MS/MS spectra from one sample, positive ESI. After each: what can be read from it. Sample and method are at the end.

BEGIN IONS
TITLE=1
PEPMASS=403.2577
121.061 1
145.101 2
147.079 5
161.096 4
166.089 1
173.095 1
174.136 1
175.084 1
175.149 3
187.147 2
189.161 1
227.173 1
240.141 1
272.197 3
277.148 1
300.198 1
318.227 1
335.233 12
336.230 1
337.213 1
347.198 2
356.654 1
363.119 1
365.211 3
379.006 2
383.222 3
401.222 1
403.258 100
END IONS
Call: Small ions: 145.101 C11H13+. No formula scored well. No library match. RT = 3.8 min

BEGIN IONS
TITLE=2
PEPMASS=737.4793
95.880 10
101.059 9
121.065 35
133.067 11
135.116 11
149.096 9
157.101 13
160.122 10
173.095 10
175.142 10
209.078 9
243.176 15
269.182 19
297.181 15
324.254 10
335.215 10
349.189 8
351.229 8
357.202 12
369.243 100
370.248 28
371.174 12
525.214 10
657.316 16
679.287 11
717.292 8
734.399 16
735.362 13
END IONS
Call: Possibly a dimer of the ion at 369.243. Small ions: 157.101 C12H13+, 135.116 C10H15+, 121.065 C8H9O+. No formula scored well. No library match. RT = 5.5 min

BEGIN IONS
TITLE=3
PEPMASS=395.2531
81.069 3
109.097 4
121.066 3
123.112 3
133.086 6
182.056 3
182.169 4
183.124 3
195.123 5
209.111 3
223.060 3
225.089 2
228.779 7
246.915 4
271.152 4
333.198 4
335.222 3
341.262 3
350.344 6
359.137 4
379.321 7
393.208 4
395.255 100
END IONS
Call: Ion formula probably C24H36NaO3+. This ion alone may not settle the call. RT = 6.6 min

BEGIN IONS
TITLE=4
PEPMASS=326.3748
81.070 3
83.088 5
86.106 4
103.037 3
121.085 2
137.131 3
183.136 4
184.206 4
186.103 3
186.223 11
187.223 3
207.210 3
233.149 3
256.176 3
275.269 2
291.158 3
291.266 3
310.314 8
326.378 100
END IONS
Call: Small ions: 121.085 C5H13O3+, 81.070 C6H9+. No formula scored well. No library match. RT = 7.2 min

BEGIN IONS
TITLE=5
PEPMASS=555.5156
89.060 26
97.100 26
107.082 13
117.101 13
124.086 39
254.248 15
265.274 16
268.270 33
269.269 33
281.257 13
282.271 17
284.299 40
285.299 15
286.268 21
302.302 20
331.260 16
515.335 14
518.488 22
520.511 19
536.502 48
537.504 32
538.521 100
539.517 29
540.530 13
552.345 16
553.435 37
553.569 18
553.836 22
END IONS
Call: Precursor loses H2O to 537.504. Small ions: 124.086 C6H10N3+, 117.101 C5H13N2O+, 89.060 C4H9O2+. No formula scored well. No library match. RT = 9.5 min

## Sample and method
Source: Homo sapiens
Instrument: maXis
Study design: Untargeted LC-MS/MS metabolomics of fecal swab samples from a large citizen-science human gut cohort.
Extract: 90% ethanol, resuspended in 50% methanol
Material: feces
Clinical group: unhealthy (not otherwise specified)
Title: AmericanGut3K dataset
